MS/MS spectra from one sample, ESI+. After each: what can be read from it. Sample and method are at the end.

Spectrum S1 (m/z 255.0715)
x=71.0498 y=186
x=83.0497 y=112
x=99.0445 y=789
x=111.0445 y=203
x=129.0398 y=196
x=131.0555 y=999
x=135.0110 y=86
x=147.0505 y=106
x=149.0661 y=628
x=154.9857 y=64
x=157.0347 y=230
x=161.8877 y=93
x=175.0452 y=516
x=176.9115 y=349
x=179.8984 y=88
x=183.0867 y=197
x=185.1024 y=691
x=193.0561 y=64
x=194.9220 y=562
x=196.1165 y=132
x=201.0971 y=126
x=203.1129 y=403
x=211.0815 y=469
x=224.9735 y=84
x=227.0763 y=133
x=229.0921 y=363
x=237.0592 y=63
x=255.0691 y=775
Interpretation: Precursor loses CO to 227.0763, CO2 to 211.0815. Observed at 156 s.

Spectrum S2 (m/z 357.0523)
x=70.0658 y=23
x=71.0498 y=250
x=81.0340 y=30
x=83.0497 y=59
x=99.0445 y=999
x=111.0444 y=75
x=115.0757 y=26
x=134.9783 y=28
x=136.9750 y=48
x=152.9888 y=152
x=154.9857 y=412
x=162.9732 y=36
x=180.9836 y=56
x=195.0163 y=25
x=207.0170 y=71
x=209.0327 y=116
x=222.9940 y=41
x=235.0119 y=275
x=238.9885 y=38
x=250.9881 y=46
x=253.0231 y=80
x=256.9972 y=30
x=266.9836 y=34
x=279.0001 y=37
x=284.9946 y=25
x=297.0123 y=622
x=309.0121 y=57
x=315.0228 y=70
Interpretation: Low-mass fragments fit 111.0444 C6H7O2+, 99.0445 C5H7O2+, 83.0497 C5H7O+. Observed at 154 s.

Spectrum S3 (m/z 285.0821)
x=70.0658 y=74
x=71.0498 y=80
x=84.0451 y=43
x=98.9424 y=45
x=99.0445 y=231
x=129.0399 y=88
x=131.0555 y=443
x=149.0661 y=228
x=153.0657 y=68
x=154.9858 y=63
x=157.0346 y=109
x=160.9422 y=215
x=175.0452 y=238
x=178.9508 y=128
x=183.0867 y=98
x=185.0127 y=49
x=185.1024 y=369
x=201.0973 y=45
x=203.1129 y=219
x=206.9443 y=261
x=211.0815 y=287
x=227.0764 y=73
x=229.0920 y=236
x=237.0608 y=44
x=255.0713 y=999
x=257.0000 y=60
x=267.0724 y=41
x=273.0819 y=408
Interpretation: Precursor loses CH2O to 255.0713, C2H2O3 to 211.0815. Low-mass fragments fit 153.0657 C7H9N2O2+. Observed at 150 s.

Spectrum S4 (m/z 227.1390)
x=70.0659 y=445 (C4H8N+)
x=71.0499 y=274 (C4H7O+)
x=72.0814 y=114 (C4H10N+)
x=81.0341 y=73 (C5H5O+)
x=81.0707 y=98 (C6H9+)
x=83.0498 y=196 (C5H7O+)
x=84.0451 y=78 (C4H6NO+)
x=84.0814 y=98 (C5H10N+)
x=86.0606 y=137 (C4H8NO+)
x=86.0970 y=104 (C5H12N+)
x=95.0496 y=65 (C6H7O+)
x=98.0608 y=55 (C5H8NO+)
x=99.0445 y=999 (C5H7O2+)
x=111.0444 y=381 (C6H7O2+)
x=112.0761 y=105 (C6H10NO+)
x=113.0794 y=125
x=124.0759 y=175 (C7H10NO+)
x=129.0548 y=119 (C6H9O3+ (loss of C5H10N2))
x=137.0122 y=63
x=137.0708 y=172 (C7H9N2O+ (loss of C4H10O2))
x=142.0864 y=988 (C7H12NO2+ (loss of C4H7NO))
x=173.0123 y=118
x=181.0977 y=106 (C9H13N2O2+ (loss of C2H6O))
x=183.0587 y=887
x=183.1213 y=146
x=201.1234 y=183 (C9H17N2O3+ (loss of C2H2))
x=211.0556 y=91
x=211.1105 y=57
Interpretation: C11H19N2O3+; most likely C11H18N2O3 as [M+H]+. No structure assigned. Class: Carboxylic acids and derivatives. Observed at 151 s.

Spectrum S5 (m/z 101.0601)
x=73.0290 y=999 (C3H5O2+ (loss of C2H4))
x=83.0497 y=620 (C5H7O+ (loss of H2O))
x=101.0601 y=30 (C5H9O2+ precursor)
Interpretation: C5H9O2+; most likely C5H8O2 as [M+H]+. No structure assigned. Observed at 149 s.
Chance of each structure for C5H8O2 [M+H]+: 1,5-dioxaspiro[3.3]heptane, C1CC2(CCO2)O1 (0.15); Gamma-Valerolactone, CC1CCC(=O)O1 (0.07); 2-ethenyloxetan-2-ol, C=CC1(O)CCO1 (0.06); none of these (0.72)

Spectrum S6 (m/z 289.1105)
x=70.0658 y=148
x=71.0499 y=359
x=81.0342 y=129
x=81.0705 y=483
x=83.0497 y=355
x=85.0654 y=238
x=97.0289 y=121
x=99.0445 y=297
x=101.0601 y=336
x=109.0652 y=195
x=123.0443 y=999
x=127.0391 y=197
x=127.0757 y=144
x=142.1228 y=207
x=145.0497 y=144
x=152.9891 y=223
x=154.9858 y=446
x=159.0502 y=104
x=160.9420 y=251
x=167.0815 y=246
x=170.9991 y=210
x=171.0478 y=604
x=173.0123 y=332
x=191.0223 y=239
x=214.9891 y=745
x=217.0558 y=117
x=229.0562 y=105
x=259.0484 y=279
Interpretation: Low-mass fragments fit 145.0497 C6H9O4+, 127.0757 C7H11O2+, 127.0391 C6H7O3+, 123.0443 C7H7O2+, 109.0652 C7H9O+, 101.0601 C5H9O2+, 99.0445 C5H7O2+, 97.0289 C5H5O2+, 85.0654 C5H9O+, 83.0497 C5H7O+, 81.0705 C6H9+. Observed at 147 s.

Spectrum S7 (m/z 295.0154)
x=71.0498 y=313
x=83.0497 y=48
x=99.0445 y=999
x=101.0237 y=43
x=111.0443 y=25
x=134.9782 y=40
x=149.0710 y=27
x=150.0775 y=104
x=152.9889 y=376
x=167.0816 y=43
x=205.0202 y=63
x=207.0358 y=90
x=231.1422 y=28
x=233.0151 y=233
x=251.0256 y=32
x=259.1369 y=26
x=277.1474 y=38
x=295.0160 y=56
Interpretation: Not annotated. Observed at 152 s.

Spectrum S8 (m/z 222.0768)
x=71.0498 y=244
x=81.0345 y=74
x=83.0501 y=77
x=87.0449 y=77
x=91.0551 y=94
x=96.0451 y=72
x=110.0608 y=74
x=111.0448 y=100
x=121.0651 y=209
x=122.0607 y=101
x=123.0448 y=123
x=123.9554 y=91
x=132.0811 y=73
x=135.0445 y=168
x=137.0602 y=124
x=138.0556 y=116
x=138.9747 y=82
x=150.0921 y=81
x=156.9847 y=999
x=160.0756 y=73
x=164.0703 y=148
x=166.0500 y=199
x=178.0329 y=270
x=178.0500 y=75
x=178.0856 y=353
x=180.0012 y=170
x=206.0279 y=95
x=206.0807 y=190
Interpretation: Low-mass fragments fit 160.0756 C10H10NO+, 150.0921 C9H12NO+, 138.0556 C7H8NO2+, 137.0602 C8H9O2+, 132.0811 C9H10N+, 122.0607 C7H8NO+, 121.0651 C8H9O+. Observed at 158 s.

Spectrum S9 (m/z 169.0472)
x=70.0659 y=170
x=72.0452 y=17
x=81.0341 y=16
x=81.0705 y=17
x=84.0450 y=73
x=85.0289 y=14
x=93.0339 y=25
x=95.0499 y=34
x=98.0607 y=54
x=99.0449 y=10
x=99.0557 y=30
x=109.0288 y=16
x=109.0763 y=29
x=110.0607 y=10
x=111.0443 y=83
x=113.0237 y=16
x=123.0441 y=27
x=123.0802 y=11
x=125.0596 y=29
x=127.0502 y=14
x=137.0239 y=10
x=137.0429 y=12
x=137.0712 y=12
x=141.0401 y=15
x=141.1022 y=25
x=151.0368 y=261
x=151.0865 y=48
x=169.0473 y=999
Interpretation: Precursor loses H2O to 151.0368. Low-mass fragments fit 127.0502 C5H7N2O2+, 113.0237 C5H5O3+, 99.0557 C4H7N2O+, 85.0289 C4H5O2+. Observed at 146 s.

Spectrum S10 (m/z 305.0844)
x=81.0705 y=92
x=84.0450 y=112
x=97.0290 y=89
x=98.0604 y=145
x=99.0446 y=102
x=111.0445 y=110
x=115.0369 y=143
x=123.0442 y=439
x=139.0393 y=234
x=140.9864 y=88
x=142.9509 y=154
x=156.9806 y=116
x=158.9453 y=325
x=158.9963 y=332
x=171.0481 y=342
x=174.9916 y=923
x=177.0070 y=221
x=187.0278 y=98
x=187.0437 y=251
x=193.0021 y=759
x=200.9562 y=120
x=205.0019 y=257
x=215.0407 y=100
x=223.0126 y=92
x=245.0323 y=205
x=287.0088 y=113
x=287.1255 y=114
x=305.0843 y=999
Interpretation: Low-mass fragments fit 139.0393 C7H7O3+, 123.0442 C7H7O2+, 111.0445 C6H7O2+, 99.0446 C5H7O2+, 98.0604 C5H8NO+, 97.0290 C5H5O2+, 84.0450 C4H6NO+, 81.0705 C6H9+. Observed at 144 s.

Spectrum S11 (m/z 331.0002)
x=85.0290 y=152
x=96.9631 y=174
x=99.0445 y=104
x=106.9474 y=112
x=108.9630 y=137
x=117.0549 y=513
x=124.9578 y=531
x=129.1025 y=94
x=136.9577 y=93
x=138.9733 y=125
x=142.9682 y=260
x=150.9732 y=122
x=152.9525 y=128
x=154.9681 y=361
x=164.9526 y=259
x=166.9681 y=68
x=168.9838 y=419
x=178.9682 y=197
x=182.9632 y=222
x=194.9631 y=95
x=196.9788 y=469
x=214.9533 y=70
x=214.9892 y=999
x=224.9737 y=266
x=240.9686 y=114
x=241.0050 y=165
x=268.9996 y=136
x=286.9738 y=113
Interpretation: Likely inorganic or metal-containing ion. Observed at 138 s.

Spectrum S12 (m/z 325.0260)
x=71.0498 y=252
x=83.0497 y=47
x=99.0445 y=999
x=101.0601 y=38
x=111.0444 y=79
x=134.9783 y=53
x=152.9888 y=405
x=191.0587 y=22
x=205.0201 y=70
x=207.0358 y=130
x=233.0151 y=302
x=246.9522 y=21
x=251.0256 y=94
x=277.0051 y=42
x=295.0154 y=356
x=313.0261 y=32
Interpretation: Precursor loses CH2O to 295.0154. Low-mass fragments fit 111.0444 C6H7O2+, 99.0445 C5H7O2+. Observed at 153 s.

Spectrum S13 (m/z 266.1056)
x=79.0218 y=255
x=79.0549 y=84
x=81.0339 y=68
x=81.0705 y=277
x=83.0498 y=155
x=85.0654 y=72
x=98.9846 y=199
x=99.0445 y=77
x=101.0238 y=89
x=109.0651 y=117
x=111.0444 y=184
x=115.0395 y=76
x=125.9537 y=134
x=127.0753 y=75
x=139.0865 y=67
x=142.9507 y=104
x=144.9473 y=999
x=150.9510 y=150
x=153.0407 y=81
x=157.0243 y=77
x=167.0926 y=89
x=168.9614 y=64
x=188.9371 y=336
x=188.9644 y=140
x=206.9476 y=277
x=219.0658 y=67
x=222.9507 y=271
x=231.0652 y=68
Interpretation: Low-mass fragments fit 167.0926 C7H11N4O+, 139.0865 C7H11N2O+, 127.0753 C7H11O2+, 115.0395 C5H7O3+, 109.0651 C7H9O+, 101.0238 C4H5O3+, 99.0445 C5H7O2+, 85.0654 C5H9O+, 83.0498 C5H7O+, 81.0705 C6H9+, 81.0339 C5H5O+. Observed at 140 s.

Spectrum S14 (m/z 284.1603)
x=70.0659 y=999 (C4H8N+)
x=72.0815 y=174 (C4H10N+)
x=79.0219 y=20
x=86.0607 y=23
x=90.9482 y=22
x=97.0289 y=23
x=110.0603 y=70 (C6H8NO+)
x=124.0397 y=24
x=136.0619 y=112
x=144.9472 y=24
x=145.9487 y=59
x=169.1337 y=259 (C9H17N2O+)
x=169.9661 y=53
x=170.9737 y=28
x=183.9456 y=22
x=187.1079 y=751 (C8H15N2O3+ (loss of C5H7NO))
x=187.9773 y=31
x=191.9720 y=24
x=197.1286 y=148 (C10H17N2O2+ (loss of C3H5NO2))
x=201.9562 y=24
x=223.9770 y=43
x=241.9683 y=43
Interpretation: C13H22N3O4+; most likely C13H21N3O4 as [M+H]+. No structure assigned. Observed at 137 s.

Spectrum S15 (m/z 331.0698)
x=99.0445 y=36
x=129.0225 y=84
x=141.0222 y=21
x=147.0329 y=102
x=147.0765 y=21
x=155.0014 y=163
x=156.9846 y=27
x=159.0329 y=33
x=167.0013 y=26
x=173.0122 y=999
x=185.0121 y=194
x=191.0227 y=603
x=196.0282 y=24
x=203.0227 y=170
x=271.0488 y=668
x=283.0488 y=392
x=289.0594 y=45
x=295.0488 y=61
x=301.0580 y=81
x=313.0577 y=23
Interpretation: Precursor loses C2H4O2 to 271.0488, C6H10O4 to 185.0121. Observed at 152 s.

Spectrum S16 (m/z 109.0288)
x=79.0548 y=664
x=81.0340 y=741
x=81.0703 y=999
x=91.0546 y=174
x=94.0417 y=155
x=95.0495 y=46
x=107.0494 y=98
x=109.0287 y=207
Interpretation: Best ion formula, uncertain: C6H5O2+. May be an in-source fragment. Some main peaks are unassigned, so the spectrum may be mixed. Observed at 153 s.

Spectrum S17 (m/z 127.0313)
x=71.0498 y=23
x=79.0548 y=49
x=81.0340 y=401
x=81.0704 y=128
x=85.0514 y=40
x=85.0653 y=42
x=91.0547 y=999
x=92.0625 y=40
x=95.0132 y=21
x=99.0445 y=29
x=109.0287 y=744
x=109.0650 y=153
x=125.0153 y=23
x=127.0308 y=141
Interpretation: Best ion formula, uncertain: C7H8Cl+. This ion alone may not settle the call. Observed at 143 s.

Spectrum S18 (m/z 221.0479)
x=71.0498 y=56 (C4H7O+)
x=79.0219 y=83 (C2H7OS+)
x=79.0548 y=67 (C6H7+)
x=80.9320 y=57
x=81.0341 y=317 (C5H5O+)
x=81.0705 y=69 (C6H9+)
x=83.0497 y=175 (C5H7O+)
x=85.0291 y=61 (C4H5O2+)
x=93.0704 y=97 (C7H9+)
x=95.0497 y=120 (C6H7O+)
x=95.0861 y=52 (C7H11+)
x=97.0289 y=54 (C5H5O2+)
x=99.0446 y=194 (C5H7O2+)
x=107.0861 y=68 (C8H11+)
x=111.0445 y=999 (C6H7O2+)
x=113.0489 y=73
x=114.0554 y=73
x=121.0651 y=51 (C8H9O+ (loss of H4O4S))
x=121.9583 y=141
x=122.9619 y=71
x=127.0392 y=64 (C6H7O3+ (loss of C2H6O2S))
x=139.0391 y=278 (C7H7O3+ (loss of CH6O2S))
x=141.0549 y=76 (C7H9O3+ (loss of CH4O2S))
x=142.0502 y=116
x=157.0498 y=245 (C7H9O4+ (loss of CH4OS))
x=159.0547 y=52
x=163.1484 y=53
x=205.0518 y=67
Interpretation: Best ion formula, uncertain: C8H13O5S+. Observed at 142 s.

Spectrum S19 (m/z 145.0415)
x=71.0498 y=127 (C4H7O+ (loss of C3H3Cl))
x=79.0548 y=267 (C6H7+ (loss of CH3ClO))
x=81.0341 y=51 (C5H5O+ (loss of C2H5Cl))
x=81.0704 y=841 (C6H9+ (loss of CHClO))
x=83.0497 y=90 (C5H7O+ (loss of C2H3Cl))
x=84.0449 y=29
x=85.0289 y=50
x=85.0482 y=54
x=86.0605 y=29
x=88.9794 y=30
x=91.0547 y=59 (C7H7+ (loss of H3ClO))
x=94.0418 y=22
x=99.0444 y=473
x=109.0651 y=999 (C7H9O+ (loss of HCl))
x=127.0391 y=88
x=145.0409 y=559 (C7H10ClO+ precursor)
Interpretation: C7H10ClO+; most likely C7H9ClO as [M+H]+. No structure assigned. Observed at 141 s.
Chance of each structure for C7H9ClO [M+H]+: 2-ethenyl-2-methylcyclopropane-1-carbonyl chloride, C=CC1(C)CC1C(=O)Cl (0.08); 3-[(E)-2-chloroethenyl]cyclopentan-1-one, O=C1CCC(C=CCl)C1 (0.06); 4-chlorobicyclo[2.2.1]heptan-2-one, O=C1CC2(Cl)CCC1C2 (0.05); none of these (0.81)

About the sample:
Study organism: Streptomyces
Instrument: Q Exactive
Sample metadata: extract: methanol; genotype: wild type
Project: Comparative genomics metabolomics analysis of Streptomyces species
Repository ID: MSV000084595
